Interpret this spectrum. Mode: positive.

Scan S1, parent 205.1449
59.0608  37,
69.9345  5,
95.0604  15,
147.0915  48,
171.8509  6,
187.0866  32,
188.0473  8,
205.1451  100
Fragments with one fitting formula: 147.0915 C9H11N2+, 95.0604 C5H7N2+, 59.0608 C2H7N2+. RT = 0.4 min

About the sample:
Source given for the study: environmental samples
Mass spectrometer: Q Exactive
Preparation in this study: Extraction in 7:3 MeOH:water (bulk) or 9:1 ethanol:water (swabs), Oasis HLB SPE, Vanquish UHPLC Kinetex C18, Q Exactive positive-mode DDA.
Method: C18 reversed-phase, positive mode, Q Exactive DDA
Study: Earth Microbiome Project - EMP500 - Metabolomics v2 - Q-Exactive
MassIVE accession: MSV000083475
